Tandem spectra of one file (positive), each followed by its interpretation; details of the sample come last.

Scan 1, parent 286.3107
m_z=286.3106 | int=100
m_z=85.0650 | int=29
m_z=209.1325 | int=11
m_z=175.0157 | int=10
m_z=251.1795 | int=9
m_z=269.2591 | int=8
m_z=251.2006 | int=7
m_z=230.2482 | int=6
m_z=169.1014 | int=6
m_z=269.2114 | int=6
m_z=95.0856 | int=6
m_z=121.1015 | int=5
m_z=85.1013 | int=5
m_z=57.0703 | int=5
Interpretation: C18H40NO+; most likely C18H39NO as [M+H]+. No structure assigned. RT 5.3 min.

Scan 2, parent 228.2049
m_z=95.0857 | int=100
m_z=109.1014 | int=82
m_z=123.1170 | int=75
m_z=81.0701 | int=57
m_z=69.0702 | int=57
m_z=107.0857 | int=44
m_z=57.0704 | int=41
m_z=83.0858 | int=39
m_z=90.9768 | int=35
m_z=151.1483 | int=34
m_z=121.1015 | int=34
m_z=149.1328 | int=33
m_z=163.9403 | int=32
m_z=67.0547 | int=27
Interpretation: Formula: undetermined. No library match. RT 4.9 min.

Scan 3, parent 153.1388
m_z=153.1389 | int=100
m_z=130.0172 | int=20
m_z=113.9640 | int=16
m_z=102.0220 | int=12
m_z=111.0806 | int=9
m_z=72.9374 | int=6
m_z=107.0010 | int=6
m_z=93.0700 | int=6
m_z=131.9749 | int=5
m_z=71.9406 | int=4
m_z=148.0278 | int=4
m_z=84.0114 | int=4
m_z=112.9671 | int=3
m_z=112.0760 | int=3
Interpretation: Ion formula C9H17N2+; adduct and structure open. This ion alone may not settle the call. RT 4.4 min.

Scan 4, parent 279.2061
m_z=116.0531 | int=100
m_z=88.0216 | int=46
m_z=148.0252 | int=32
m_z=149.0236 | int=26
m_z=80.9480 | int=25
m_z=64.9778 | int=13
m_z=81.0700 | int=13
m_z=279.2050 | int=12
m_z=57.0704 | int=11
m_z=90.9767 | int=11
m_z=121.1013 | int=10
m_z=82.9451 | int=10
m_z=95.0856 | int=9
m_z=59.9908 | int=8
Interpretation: Low-mass fragments fit 121.1013 C9H13+, 95.0856 C7H11+, 81.0700 C6H9+, 57.0704 C4H9+. Formula: undetermined. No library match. RT 4.9 min.

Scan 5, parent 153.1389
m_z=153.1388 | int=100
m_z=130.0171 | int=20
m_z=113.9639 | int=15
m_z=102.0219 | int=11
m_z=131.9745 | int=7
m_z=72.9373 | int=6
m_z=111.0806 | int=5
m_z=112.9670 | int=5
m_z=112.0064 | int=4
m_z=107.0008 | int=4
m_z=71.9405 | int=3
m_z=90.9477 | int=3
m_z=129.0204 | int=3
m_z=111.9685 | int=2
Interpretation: Best ion formula, uncertain: C9H17N2+. This ion alone may not settle the call. RT 5.0 min.

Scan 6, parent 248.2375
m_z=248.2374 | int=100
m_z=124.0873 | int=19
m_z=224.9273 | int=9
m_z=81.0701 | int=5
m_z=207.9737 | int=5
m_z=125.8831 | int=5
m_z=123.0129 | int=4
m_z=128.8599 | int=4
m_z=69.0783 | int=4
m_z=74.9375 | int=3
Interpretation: Low-mass fragments fit 81.0701 C6H9+. Formula: undetermined. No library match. RT 4.6 min.

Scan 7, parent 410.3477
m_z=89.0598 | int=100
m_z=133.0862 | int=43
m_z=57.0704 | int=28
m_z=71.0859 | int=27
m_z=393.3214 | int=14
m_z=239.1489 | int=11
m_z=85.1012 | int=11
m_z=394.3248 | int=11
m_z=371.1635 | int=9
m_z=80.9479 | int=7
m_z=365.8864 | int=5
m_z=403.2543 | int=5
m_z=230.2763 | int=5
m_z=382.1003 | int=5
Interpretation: Tentatively 2-[2-[2-[2-(2-undecoxyethoxy)ethoxy]ethoxy]ethoxy]ethanol, CCCCCCCCCCCOCCOCCOCCOCCOCCO or a related isomer (C21H44O6, [M+NH4]+). Likely class: Organooxygen compounds. RT 5.7 min.
Peak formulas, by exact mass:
  57.0704 C4H9+
  71.0859 C5H11+
  85.1012 C6H13+
  239.1489 C10H23O6+
  393.3214 C21H45O6+ loss of NH3
Ranked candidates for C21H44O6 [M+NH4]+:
  2-[2-[2-[2-(2-undecoxyethoxy)ethoxy]ethoxy]ethoxy]ethanol, CCCCCCCCCCCOCCOCCOCCOCCOCCO 0.55
  CC(C)CCCCCCCCOCCOCCOCCOCCOCCO 0.06
  CCCCCCCC(C)CCOCCOCCOCCOCCOCCO 0.05
  CCC(C)CCCCCCCOCCOCCOCCOCCOCCO 0.05
  other 0.29

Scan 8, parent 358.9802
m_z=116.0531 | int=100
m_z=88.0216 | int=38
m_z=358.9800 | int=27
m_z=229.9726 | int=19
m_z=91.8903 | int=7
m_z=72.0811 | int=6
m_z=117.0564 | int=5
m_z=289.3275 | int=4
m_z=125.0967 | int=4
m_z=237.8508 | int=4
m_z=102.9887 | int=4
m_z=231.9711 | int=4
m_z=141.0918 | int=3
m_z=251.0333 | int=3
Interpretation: Reads as aluminium adduct ion (AlC15H8O7S+). RT 5.3 min.

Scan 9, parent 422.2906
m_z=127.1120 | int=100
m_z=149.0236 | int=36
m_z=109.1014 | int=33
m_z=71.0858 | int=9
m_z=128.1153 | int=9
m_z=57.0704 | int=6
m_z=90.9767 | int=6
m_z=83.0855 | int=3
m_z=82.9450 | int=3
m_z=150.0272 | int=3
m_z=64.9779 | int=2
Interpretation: C24H40NO5+; most likely C24H36O5 as [M+NH4]+. No structure assigned. RT 6.5 min.
Peak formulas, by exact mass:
  57.0704 C4H9+
  71.0858 C5H11+
  109.1014 C8H13+
  127.1120 C8H15O+
  149.0236 C8H5O3+
Ranked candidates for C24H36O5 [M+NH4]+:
  CCCCC(CC)COC(=O)c1ccccc1C(=O)OCC(CC)CCC(C)=O (in silico) 0.11
  other 0.89

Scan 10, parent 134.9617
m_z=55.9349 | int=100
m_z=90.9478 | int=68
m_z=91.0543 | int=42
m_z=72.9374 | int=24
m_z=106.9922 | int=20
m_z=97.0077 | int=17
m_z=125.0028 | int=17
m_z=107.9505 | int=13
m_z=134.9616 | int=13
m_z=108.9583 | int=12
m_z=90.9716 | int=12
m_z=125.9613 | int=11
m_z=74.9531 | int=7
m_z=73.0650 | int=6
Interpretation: Reads as iron adduct ion (FeCH5NO3+). RT 9.0 min.

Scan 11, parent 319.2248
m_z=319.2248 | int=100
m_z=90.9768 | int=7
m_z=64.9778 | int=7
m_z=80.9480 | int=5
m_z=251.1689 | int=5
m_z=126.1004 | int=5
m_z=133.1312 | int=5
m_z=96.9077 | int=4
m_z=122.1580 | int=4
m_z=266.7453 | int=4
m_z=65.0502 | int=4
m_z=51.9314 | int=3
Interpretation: Ion formula C18H32NaO3+; adduct and structure open. This ion alone may not settle the call. RT 5.3 min.

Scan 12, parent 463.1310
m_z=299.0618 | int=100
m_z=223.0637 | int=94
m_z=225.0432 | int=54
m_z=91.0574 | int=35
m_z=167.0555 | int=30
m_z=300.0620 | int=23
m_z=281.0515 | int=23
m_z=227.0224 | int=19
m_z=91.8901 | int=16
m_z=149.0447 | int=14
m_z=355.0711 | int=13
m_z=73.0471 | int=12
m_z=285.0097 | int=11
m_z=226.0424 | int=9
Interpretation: Low-mass fragments fit 149.0447 C5H9O5+. Formula: undetermined. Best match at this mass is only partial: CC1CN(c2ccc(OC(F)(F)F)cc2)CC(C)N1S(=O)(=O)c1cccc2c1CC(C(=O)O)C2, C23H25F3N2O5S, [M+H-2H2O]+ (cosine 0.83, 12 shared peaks). RT 6.4 min.

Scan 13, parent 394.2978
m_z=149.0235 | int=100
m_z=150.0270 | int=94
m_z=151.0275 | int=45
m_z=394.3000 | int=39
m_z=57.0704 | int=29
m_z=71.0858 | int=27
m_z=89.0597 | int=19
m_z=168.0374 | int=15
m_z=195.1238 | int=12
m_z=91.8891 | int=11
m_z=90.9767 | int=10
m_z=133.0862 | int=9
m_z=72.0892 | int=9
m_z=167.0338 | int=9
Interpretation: Low-mass fragments fit 133.0862 C6H13O3+, 89.0597 C4H9O2+, 71.0858 C5H11+, 57.0704 C4H9+. Often a marker: 89.0597 (polyethylene glycol unit); isomers are possible. Formula: undetermined. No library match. RT 7.4 min.

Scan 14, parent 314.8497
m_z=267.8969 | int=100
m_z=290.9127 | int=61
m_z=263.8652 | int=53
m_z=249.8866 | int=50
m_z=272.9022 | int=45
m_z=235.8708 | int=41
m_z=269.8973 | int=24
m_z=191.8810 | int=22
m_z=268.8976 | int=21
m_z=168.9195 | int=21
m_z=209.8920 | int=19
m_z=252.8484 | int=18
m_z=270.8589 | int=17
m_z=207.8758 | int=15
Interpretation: Likely inorganic or metal-containing ion. RT 8.3 min.

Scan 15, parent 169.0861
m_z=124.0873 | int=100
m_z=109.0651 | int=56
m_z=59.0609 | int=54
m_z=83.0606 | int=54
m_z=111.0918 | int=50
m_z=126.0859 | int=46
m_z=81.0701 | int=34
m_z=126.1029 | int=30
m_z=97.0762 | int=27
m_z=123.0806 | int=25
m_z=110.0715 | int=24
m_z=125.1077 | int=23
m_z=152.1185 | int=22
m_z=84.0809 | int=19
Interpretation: Losses from the precursor: CH2O2 to 123.0806, C2H4O2 to 109.0651. Low-mass fragments fit 124.0873 C6H10N3+, 123.0806 C8H11O+, 111.0918 C6H11N2+, 110.0715 C5H8N3+, 109.0651 C7H9O+, 97.0762 C5H9N2+, 81.0701 C6H9+, 59.0609 C2H7N2+. Often a marker: 110.0715 (histidine immonium); isomers are possible. Formula: undetermined. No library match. RT 8.1 min.

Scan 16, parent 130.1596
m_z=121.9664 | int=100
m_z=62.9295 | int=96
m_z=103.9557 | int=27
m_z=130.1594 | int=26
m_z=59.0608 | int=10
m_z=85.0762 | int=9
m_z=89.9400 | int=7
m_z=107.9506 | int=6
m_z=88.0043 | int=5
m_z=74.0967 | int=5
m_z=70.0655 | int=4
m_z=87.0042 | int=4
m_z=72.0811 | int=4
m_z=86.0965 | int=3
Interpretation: Best ion formula, uncertain: C8H20N+. Some main peaks are unassigned, so the spectrum may be mixed. RT 8.2 min.

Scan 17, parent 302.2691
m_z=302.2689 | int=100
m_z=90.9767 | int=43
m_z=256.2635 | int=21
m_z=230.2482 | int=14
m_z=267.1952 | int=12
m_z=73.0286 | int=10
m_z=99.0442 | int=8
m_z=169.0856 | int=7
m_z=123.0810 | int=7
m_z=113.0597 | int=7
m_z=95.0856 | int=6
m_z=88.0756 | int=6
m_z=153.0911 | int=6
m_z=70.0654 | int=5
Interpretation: Best ion formula, uncertain: C17H36NO3+. This scan alone may not settle the call. RT 4.4 min.
Peak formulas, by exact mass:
  70.0654 C4H8N+
  73.0286 C3H5O2+
  88.0756 C4H10NO+
  95.0856 C7H11+
  99.0442 C5H7O2+
  113.0597 C6H9O2+
  123.0810 C8H11O+
  153.0911 C9H13O2+
  230.2482 C14H32NO+ loss of C3H4O2
  256.2635 C16H34NO+ loss of CH2O2
  302.2689 C17H36NO3+ (precursor)

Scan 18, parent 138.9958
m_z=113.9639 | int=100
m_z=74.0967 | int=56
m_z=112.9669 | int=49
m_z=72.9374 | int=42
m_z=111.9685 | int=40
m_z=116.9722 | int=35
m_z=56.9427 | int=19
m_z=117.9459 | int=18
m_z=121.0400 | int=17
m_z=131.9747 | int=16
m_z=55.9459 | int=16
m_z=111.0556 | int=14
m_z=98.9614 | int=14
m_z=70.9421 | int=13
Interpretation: Likely inorganic or metal-containing ion. RT 6.0 min.

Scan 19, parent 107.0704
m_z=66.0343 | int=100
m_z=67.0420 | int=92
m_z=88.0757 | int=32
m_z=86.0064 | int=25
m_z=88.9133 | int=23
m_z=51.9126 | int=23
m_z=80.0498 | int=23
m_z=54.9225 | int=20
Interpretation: Formula: undetermined. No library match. RT 6.7 min.

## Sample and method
This injection: blank injection
